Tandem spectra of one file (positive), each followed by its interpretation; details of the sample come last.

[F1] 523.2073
150.0913(216) C9H12NO+; 164.0706(182) C9H10NO2+; 182.0812(92) C9H12NO3+
196.1121(96) C14H14N+; 248.1069(101) C17H14NO+; 256.1330(431) C16H18NO2+
276.1018(190) C18H14NO2+; 282.1122(156) C17H16NO3+; 284.1278(161) C17H18NO3+
294.1123(583) C18H16NO3+; 296.0916(184) C17H14NO4+; 296.1279(165) C18H18NO3+
310.1072(282) C18H16NO4+; 331.1647(82) C18H23N2O4+ (loss of C10H8O4); 338.1020(190) C19H16NO5+ (loss of C9H15NO3)
342.1335(1000) C19H20NO5+ (loss of C9H11NO3); 343.1368(121); 356.1127(317) C19H18NO6+ (loss of C9H13NO2)
359.1601(268) C19H23N2O5+ (loss of C9H8O3); 360.1675(342) C19H24N2O5+•; 461.2068(109) C27H29N2O5+ (loss of CH2O3)
505.1964(323) C28H29N2O7+ (loss of H2O)
-> Best ion formula, uncertain: C28H31N2O8+. Confidence 0.58. Observed at 3.8 min.

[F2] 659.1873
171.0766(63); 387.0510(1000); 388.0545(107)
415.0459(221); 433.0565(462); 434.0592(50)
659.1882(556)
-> Ranked ion formulas (unconfirmed): C34H31N2O12+, score 0.09. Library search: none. Observed at 4.3 min.

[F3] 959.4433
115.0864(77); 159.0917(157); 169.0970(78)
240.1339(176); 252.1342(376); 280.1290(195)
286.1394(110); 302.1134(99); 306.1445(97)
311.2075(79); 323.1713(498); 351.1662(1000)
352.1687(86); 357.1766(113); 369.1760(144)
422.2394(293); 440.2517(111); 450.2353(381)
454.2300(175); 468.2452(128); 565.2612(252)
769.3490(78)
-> Low-mass fragments fit 159.0917 C10H11N2+, 115.0864 C5H11N2O+. Formula: undetermined. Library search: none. Observed at 2.9 min.

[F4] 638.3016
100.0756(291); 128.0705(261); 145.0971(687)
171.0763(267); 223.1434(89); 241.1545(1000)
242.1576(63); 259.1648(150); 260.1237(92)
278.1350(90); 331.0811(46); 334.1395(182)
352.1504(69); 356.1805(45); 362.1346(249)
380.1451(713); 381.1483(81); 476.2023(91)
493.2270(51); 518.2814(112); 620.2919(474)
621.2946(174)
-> Losses from the precursor: H2O to 620.2919. Ranked ion formulas (unconfirmed): C35H42F2N3O6+, score 0.90; C33H44N5O6S+, score 0.08. Top candidate: [M+H]+ of C35H41F2N3O6. Under C35H42F2N3O6+: fragment formulas: 620.2919 C35H40F2N3O5+, 380.1451 C23H20F2NO2+, 259.1648 C12H23N2O4+, 223.1434 C12H19N2O2+, 171.0763 C7H11N2O3+, 145.0971 C6H13N2O2+, 128.0705 C6H10NO2+, 100.0756 C5H10NO+. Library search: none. Observed at 3.5 min.

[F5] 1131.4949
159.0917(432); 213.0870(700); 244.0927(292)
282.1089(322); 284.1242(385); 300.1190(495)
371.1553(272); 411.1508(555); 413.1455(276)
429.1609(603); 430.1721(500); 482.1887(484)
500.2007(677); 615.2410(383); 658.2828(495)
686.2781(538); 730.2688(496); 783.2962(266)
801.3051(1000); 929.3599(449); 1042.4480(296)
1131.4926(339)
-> Low-mass fragments fit 159.0917 C10H11N2+. Formula: undetermined. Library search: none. Observed at 3.2 min.

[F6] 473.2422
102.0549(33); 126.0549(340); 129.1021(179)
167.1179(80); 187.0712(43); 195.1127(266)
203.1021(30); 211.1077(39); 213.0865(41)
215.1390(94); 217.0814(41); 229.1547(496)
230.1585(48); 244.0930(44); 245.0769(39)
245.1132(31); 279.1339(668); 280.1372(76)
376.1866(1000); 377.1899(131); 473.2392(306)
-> Ranked ion formulas (unconfirmed): C21H37N4O6S+, score 0.11. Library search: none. Observed at 1.7 min.

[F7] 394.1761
118.0651(111) C8H8N+; 130.0651(737) C9H8N+; 144.0807(242) C10H10N+
156.0808(187) C11H10N+; 172.0756(649) C11H10NO+; 186.0912(330) C12H12NO+
188.0706(91) C11H10NO2+; 190.0861(1000) C11H12NO2+; 191.0896(66)
204.1017(67) C12H14NO2+ (loss of C10H10N2O2); 229.0973(174) C13H13N2O2+ (loss of C9H11NO2); 230.0811(154) C13H12NO3+ (loss of C9H12N2O)
247.1076(130) C13H15N2O3+ (loss of C9H9NO); 260.0916(96) C14H14NO4+ (loss of C8H10N2); 265.0971(480) C16H13N2O2+ (loss of C6H11NO2)
271.1228(431) C19H15N2+ (loss of C3H9NO4); 277.1182(190) C14H17N2O4+ (loss of C8H7N); 284.1306(300) C20H16N2+•
297.1385(484) C21H17N2+ (loss of CH7NO4); 298.1417(72); 314.1650(109) C21H20N3+ (loss of CH4O4)
358.1549(330) C22H20N3O2+ (loss of 2 H2O)
-> [M+H]+ of C22H23N3O4; a weak lead is NC(Cc1c(C(c2c[nH]c3ccccc23)C(O)CO)[nH]c2ccccc12)C(=O)O or something close to it. Confidence 0.51. Observed at 3.3 min.
Chance of each structure for C22H23N3O4 [M+H]+: NC(Cc1c(C(c2c[nH]c3ccccc23)C(O)CO)[nH]c2ccccc12)C(=O)O 42%; not listed 58%

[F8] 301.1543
116.0705(10); 120.0808(9); 123.0804(12) C8H11O+ (loss of C9H10N2O2)
135.0915(10); 156.0114(36); 194.9962(9)
212.0739(28); 213.0068(13); 227.1175(16) C14H15N2O+ (loss of C3H6O2)
241.0972(11) C14H13N2O2+ (loss of C3H8O); 254.1385(11); 255.1124(21) C15H15N2O2+ (loss of C2H6O)
255.1491(46) C16H19N2O+ (loss of CH2O2); 256.0965(9); 268.1161(67)
269.1185(14); 272.1283(20) C16H18NO3+ (loss of CH3N); 275.0492(23)
283.1093(22); 283.1439(267) C17H19N2O2+ (loss of H2O); 284.1477(22)
301.1544(1000) C17H21N2O3+ (precursor)
-> C17H21N2O3+; most likely C17H20N2O3 as [M+H]+. No structure assigned. Confidence 0.79. Observed at 3.1 min.

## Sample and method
Organism or sample type: Streptomyces sp.
Instrument: Q Exactive
Study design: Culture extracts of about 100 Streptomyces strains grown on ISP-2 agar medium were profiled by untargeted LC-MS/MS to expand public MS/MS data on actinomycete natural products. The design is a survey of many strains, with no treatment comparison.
Sample metadata: material: culture extract; medium: ISP-2 agar; method: C18 reversed phase, positive mode DDA, Q Exactive; time: 14 days; extract: methanol
Data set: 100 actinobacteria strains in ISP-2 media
